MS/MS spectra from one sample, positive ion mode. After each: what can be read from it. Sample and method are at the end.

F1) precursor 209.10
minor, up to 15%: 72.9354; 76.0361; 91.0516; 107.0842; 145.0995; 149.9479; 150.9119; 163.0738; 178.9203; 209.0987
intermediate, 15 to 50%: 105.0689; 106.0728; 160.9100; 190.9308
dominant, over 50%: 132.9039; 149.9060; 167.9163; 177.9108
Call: Reads as inorganic or metal-containing ion. The spectrum may be mixed. RT = 422 s

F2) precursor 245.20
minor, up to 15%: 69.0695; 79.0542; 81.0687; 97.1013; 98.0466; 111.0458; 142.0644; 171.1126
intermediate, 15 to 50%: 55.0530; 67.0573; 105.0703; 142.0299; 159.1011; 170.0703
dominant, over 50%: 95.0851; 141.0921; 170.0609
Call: Reads as inorganic or metal-containing ion. This scan alone may not settle the call. RT = 422 s

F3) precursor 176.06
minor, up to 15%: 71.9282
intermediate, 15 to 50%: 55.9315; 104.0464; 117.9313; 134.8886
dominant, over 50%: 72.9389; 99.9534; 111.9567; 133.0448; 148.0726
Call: Reads as inorganic or metal-containing ion. This scan alone may not settle the call. RT = 422 s

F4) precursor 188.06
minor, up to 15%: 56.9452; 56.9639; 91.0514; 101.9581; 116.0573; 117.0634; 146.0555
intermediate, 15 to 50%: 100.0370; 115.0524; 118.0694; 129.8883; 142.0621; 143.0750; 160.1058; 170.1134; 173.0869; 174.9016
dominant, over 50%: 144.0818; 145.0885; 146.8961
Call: Reads as inorganic or metal-containing ion. This scan alone may not settle the call. RT = 423 s

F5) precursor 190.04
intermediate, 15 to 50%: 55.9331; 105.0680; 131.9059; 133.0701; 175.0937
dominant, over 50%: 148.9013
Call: Reads as inorganic or metal-containing ion. This scan alone may not settle the call. RT = 423 s

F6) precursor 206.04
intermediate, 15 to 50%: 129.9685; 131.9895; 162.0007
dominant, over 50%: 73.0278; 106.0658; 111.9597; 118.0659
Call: Reads as inorganic or metal-containing ion. This scan alone may not settle the call. RT = 423 s

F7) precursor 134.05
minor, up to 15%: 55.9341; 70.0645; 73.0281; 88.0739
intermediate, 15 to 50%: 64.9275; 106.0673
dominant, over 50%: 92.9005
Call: Reads as inorganic or metal-containing ion. RT = 423 s

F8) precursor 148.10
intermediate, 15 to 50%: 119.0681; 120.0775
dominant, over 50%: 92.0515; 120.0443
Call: Reads as inorganic or metal-containing ion. This scan alone may not settle the call. RT = 423 s

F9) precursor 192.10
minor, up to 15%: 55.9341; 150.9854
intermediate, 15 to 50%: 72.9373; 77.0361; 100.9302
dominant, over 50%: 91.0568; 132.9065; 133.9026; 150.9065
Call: Reads as inorganic or metal-containing ion. RT = 423 s

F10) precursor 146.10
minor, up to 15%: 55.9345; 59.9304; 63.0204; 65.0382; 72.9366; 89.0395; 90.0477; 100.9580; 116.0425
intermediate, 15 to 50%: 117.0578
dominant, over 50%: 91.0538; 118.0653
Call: Reads as inorganic or metal-containing ion. This scan alone may not settle the call. RT = 423 s

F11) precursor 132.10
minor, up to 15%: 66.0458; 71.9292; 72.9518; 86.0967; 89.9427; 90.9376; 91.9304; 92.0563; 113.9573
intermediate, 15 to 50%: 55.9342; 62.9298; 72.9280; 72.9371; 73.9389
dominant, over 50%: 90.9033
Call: No confident formula. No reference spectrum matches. RT = 423 s

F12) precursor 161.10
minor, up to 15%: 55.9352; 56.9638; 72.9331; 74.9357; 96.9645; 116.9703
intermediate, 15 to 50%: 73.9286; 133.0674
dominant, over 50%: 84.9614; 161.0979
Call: Reads as inorganic or metal-containing ion. This scan alone may not settle the call. RT = 424 s

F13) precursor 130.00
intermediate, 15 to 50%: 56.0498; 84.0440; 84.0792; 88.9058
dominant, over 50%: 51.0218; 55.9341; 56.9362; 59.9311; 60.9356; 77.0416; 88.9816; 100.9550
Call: Reads as inorganic or metal-containing ion. This scan alone may not settle the call. RT = 424 s

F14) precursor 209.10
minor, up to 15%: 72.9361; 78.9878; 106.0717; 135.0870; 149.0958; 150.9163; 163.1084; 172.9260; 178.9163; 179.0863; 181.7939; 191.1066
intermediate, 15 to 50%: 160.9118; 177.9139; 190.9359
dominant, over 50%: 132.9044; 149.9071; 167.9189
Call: Reads as inorganic or metal-containing ion. The spectrum may be mixed. RT = 424 s

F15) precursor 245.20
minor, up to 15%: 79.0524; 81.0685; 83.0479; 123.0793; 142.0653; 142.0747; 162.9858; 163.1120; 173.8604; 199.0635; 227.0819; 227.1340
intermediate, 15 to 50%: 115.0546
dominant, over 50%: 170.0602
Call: Reads as inorganic or metal-containing ion. This scan alone may not settle the call. RT = 424 s

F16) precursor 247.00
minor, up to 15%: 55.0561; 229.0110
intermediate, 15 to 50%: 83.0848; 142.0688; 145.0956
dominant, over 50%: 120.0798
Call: Reads as inorganic or metal-containing ion. This scan alone may not settle the call. RT = 425 s

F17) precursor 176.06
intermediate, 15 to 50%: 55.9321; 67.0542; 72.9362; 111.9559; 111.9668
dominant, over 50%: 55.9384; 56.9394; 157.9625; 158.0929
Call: Reads as inorganic or metal-containing ion. This scan alone may not settle the call. RT = 425 s

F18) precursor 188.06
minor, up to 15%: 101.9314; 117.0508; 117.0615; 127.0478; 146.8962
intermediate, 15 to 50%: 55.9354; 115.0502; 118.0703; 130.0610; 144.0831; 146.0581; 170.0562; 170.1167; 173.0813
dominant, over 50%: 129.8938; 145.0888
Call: Reads as inorganic or metal-containing ion. This scan alone may not settle the call. RT = 425 s

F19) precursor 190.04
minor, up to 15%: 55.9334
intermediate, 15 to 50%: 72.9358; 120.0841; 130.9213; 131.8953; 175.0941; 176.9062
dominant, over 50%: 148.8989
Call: Reads as inorganic or metal-containing ion. This scan alone may not settle the call. RT = 425 s

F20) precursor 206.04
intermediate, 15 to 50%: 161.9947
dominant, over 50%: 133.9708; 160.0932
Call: Reads as inorganic or metal-containing ion. This scan alone may not settle the call. RT = 425 s

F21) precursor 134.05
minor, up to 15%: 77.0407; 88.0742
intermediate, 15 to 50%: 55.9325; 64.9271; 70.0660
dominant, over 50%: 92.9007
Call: Reads as inorganic or metal-containing ion. RT = 425 s

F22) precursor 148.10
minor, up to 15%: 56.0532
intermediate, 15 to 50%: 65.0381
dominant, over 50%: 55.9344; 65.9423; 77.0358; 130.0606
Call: Reads as inorganic or metal-containing ion. This scan alone may not settle the call. RT = 426 s

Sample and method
Organism or sample type: Mus musculus
Mass spectrometer: ABI Sciex 5600 TripleTOF
Study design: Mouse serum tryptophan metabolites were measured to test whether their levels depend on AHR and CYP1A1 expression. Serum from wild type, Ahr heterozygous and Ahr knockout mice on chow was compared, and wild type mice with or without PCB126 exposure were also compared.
Sample metadata: material: serum; treatment: none (chow diet); genotype: Ahr heterozygous (Ahr+/-); chromatography: Reversed phase; ACQUITY UPLC BEH C18 (100 x 2.1mm,1.7um)
Study: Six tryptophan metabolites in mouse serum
